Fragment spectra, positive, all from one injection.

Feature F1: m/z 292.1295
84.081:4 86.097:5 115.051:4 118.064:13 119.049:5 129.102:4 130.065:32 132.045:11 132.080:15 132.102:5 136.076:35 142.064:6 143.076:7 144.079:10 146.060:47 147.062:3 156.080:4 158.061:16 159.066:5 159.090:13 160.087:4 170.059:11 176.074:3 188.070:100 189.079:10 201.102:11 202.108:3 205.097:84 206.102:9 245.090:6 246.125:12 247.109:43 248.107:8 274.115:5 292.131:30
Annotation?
C14H18N3O4+; most likely C14H17N3O4 as [M+H]+. No structure assigned. A better scan would help confirm this. Confidence 0.77. RT 84 s.
Possible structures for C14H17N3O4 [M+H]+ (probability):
31% NC(CO)C(=O)NC(Cc1c[nH]c2ccccc12)C(=O)O
69% something else
Fragment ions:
86.097 = C5H12N+
115.051 = C4H7N2O2+
118.064 = C8H8N+
119.049 = C8H7O+
130.065 = C9H8N+
132.045 = C8H6NO+
132.080 = C9H10N+
132.102 = C6H14NO2+
136.076 = C8H10NO+
142.064 = C10H8N+
146.060 = C9H8NO+
158.061 = C10H8NO+
188.070 = C11H10NO2+
189.079 = C11H11NO2+•
201.102 = C12H13N2O+ (C2H5NO3 lost)
205.097 = C11H13N2O2+ (C3H5NO2 lost)
292.131 = C14H18N3O4+ (precursor)

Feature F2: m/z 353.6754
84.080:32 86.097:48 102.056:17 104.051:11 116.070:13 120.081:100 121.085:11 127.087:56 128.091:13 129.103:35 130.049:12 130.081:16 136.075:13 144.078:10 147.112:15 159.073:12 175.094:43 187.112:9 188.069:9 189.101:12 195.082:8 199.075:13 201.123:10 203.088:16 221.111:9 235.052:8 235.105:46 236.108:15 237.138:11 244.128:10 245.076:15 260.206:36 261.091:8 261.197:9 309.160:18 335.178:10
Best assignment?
Low-mass fragments fit 147.112 C6H15N2O2+, 127.087 C6H11N2O+, 120.081 C8H10N+, 116.070 C5H10NO2+, 86.097 C5H12N+. Possible markers: 120.081 (phenylalanine immonium), 86.097 (leucine or isoleucine immonium). RT 84 s.

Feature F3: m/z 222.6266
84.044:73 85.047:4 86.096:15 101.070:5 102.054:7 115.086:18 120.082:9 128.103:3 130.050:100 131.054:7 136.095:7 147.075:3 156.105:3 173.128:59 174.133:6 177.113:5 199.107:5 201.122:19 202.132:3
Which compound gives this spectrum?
Not annotated. RT 85 s.

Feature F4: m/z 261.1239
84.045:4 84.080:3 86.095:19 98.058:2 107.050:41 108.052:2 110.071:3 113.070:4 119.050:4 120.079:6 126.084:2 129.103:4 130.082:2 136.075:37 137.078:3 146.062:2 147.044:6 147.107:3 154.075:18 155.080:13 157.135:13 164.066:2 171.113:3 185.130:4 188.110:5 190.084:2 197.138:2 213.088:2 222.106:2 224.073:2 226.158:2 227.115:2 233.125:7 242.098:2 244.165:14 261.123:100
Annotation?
[M+H]+ of C14H16N2O3; probably cyclo(tyrosyl-prolyl), O=C1NC(Cc2ccc(O)cc2)C(=O)N2CCCC12 or a near isomer. Likely class: Carboxylic acids and derivatives. A better scan would help confirm this. Confidence 0.85. RT 85 s.
Possible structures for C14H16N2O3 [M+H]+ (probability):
85% cyclo(tyrosyl-prolyl), O=C1NC(Cc2ccc(O)cc2)C(=O)N2CCCC12
15% something else
Fragment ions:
84.045 = C4H6NO+
84.080 = C5H10N+
107.050 = C7H7O+
113.070 = C5H9N2O+
129.103 = C6H13N2O+
136.075 = C8H10NO+
147.044 = C9H7O2+
261.123 = C14H17N2O3+ (precursor)

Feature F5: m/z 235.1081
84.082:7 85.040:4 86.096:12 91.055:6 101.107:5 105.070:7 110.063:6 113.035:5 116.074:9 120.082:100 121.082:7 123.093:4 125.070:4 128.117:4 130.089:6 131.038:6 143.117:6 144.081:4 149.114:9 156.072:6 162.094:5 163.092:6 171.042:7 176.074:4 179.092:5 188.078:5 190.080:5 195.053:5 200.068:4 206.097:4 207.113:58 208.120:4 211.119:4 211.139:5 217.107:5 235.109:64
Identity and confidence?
C12H15N2O3+; most likely C12H14N2O3 as [M+H]+. No structure assigned. Confidence 0.80. RT 86 s.
Fragment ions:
85.040 = C3H5N2O+
91.055 = C7H7+
105.070 = C8H9+
113.035 = C4H5N2O2+
120.082 = C8H10N+
144.081 = C10H10N+ (C2H5NO3 lost)
207.113 = C11H15N2O2+ (CO lost)
235.109 = C12H15N2O3+ (precursor)

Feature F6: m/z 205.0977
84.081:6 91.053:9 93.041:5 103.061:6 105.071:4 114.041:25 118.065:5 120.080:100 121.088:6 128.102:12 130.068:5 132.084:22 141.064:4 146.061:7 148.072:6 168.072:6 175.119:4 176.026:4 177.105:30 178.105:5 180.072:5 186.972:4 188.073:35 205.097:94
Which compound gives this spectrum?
Composition C11H13N2O2+; not identified further. A better scan would help confirm this. RT 88 s.

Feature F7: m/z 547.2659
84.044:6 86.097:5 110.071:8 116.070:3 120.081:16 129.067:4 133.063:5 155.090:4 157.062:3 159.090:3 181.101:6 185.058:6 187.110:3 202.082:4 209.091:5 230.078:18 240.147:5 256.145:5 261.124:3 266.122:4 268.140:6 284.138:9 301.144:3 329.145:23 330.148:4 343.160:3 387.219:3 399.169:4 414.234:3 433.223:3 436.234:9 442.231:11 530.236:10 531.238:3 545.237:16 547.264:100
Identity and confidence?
Low-mass fragments fit 120.081 C8H10N+, 116.070 C5H10NO2+, 110.071 C5H8N3+, 86.097 C5H12N+, 84.044 C4H6NO+. Possible markers: 120.081 (phenylalanine immonium), 110.071 (histidine immonium), 86.097 (leucine or isoleucine immonium). RT 89 s.

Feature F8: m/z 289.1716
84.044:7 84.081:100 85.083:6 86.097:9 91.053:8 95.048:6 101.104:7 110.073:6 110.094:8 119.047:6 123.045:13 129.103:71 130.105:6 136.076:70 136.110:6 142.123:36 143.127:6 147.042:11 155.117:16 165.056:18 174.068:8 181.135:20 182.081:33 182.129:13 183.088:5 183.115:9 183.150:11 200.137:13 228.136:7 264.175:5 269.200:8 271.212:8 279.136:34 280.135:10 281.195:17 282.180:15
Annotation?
Low-mass fragments fit 129.103 C6H13N2O+, 91.053 C7H7+, 86.097 C5H12N+, 84.081 C5H10N+, 84.044 C4H6NO+. Possible markers: 84.081 (lysine or pipecolate immonium). RT 91 s.

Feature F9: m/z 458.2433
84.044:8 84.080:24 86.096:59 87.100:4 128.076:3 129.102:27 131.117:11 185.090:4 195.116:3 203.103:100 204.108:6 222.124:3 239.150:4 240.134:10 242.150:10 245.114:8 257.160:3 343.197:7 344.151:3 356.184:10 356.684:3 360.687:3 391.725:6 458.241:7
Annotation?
Low-mass fragments fit 86.096 C5H12N+, 84.080 C5H10N+, 84.044 C4H6NO+. Possible markers: 86.096 (leucine or isoleucine immonium), 84.080 (lysine or pipecolate immonium). RT 93 s.

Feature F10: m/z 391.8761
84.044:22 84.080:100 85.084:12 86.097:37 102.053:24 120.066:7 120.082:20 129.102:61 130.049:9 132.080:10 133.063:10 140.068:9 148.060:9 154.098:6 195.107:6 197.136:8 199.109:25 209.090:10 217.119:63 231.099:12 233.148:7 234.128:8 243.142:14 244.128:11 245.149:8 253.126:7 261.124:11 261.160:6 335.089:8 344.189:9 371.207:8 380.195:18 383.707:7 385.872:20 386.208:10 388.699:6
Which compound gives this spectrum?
Low-mass fragments fit 132.080 C9H10N+, 130.049 C5H8NO3+, 129.102 C6H13N2O+, 120.066 C4H10NO3+, 86.097 C5H12N+, 84.044 C4H6NO+. Possible markers: 86.097 (leucine or isoleucine immonium), 84.044 (glutamate or glutamine fragment). RT 95 s.

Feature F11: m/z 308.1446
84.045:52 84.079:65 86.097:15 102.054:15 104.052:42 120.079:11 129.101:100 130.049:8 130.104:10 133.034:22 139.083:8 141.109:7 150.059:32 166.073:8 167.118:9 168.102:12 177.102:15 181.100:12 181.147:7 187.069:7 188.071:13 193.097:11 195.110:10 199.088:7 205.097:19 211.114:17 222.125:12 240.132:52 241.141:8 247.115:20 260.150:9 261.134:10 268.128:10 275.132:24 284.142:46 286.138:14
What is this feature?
Low-mass fragments fit 167.118 C9H15N2O+, 130.049 C5H8NO3+, 102.054 C4H8NO2+, 86.097 C5H12N+, 84.045 C4H6NO+. Possible markers: 84.045 (glutamate or glutamine fragment). RT 96 s.

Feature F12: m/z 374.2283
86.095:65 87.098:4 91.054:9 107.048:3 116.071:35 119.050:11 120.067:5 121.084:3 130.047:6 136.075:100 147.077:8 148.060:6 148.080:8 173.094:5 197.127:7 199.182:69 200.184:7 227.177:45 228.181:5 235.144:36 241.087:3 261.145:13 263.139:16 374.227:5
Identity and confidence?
C17H32N3O6+; most likely C17H31N3O6 as [M+H]+. No structure assigned. A better scan would help confirm this. Confidence 0.77. RT 98 s.
Possible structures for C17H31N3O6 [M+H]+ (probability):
12% Ile-Ile-Glu, CCC(C)C(N)C(=O)NC(C(=O)NC(CCC(=O)O)C(=O)O)C(C)CC
7% Leu-Leu-Glu, CC(C)CC(N)C(=O)NC(CC(C)C)C(=O)NC(CCC(=O)O)C(=O)O
5% Ile-Leu-Glu, CCC(C)C(N)C(=O)NC(CC(C)C)C(=O)NC(CCC(=O)O)C(=O)O
4% Leu-Ile-Glu, CCC(C)C(NC(=O)C(N)CC(C)C)C(=O)NC(CCC(=O)O)C(=O)O
72% something else
Fragment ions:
86.095 = C5H12N+
91.054 = C7H7+
116.071 = C5H10NO2+
119.050 = C8H7O+
136.075 = C8H10NO+
147.077 = C5H11N2O3+
148.060 = C5H10NO4+
261.145 = C11H21N2O5+
263.139 = C14H19N2O3+
374.227 = C17H32N3O6+ (precursor)

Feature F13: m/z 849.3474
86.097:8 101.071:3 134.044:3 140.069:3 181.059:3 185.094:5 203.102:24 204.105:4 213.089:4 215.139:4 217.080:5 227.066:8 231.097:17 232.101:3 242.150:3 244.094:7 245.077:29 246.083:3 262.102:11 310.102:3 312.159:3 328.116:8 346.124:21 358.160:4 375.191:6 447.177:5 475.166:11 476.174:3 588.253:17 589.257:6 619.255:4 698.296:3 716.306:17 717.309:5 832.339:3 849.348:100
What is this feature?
C33H53N8O18+; most likely C33H52N8O18 as [M+H]+. No structure assigned. Likely class: Carboxylic acids and derivatives. Confidence 0.81. RT 99 s.
Fragment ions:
86.097 = C5H12N+
101.071 = C4H9N2O+
181.059 = C6H7N5O2+•
203.102 = C8H15N2O4+
213.089 = C10H9N6+
215.139 = C10H19N2O3+
217.080 = C6H11N5O4+•
227.066 = C9H11N2O5+
231.097 = C9H15N2O5+
242.150 = C11H20N3O3+
262.102 = C7H14N6O5+•
312.159 = C19H22NO3+
375.191 = C20H27N2O5+
849.348 = C33H53N8O18+ (precursor)

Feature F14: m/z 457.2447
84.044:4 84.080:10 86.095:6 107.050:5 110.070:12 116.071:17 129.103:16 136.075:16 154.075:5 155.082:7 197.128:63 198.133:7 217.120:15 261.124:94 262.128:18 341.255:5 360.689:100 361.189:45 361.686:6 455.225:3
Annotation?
Composition C24H33N4O5+; not identified further. Likely class: Carboxylic acids and derivatives. Confidence 0.95. RT 99 s.
Fragment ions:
84.044 = C4H6NO+
84.080 = C5H10N+
107.050 = C7H7O+
116.071 = C5H10NO2+
129.103 = C6H13N2O+
136.075 = C8H10NO+
155.082 = C7H11N2O2+
197.128 = C10H17N2O2+
261.124 = C14H17N2O3+

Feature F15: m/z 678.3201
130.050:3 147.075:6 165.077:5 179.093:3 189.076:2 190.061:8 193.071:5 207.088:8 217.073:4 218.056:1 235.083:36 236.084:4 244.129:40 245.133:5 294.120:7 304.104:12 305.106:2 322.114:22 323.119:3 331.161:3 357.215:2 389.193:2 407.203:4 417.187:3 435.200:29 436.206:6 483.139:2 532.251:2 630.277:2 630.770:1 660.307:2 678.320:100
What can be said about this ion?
Best ion formula, uncertain: C29H44N9O10+. Confidence 0.84. RT 102 s.
Fragment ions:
130.050 = C5H8NO3+
165.077 = C7H9N4O+
179.093 = C8H11N4O+
190.061 = C9H8N3O2+
207.088 = C9H11N4O2+
217.073 = C10H9N4O2+
235.083 = C10H11N4O3+
532.251 = C24H34N7O7+
660.307 = C29H42N9O9+ (H2O lost)
678.320 = C29H44N9O10+ (precursor)

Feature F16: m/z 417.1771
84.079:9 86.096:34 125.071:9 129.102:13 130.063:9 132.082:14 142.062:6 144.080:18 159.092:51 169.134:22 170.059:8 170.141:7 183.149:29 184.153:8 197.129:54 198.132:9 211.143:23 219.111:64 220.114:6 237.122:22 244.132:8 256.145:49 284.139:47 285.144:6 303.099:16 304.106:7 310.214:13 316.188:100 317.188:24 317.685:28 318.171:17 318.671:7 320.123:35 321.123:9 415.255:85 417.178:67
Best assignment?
Composition C20H25N4O6+; not identified further. Confidence 0.91. RT 103 s.
Fragment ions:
86.096 = C5H12N+
125.071 = C6H9N2O+
129.102 = C6H13N2O+
159.092 = C10H11N2+
169.134 = C9H17N2O+
183.149 = C10H19N2O+
197.129 = C10H17N2O2+
211.143 = C11H19N2O2+
256.145 = C15H18N3O+
284.139 = C16H18N3O2+
303.099 = C15H15N2O5+
318.171 = C18H24NO4+ (C2HN3O2 lost)
320.123 = C15H18N3O5+ (C5H7NO lost)
321.123 = C19H17N2O3+ (CH8N2O3 lost)
417.178 = C20H25N4O6+ (precursor)

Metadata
Species: Escherichia coli
Acquired on: maXis 4G
Preparation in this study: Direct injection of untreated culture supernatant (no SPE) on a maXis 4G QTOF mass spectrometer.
Material: culture supernatant
Extract: untreated, no SPE
Setting: American Gut bloom isolates
Method: direct injection, maXis 4G
Title: AMG Bloom Attack untreated supernatant
Tags: bloom, bacteria, cultures
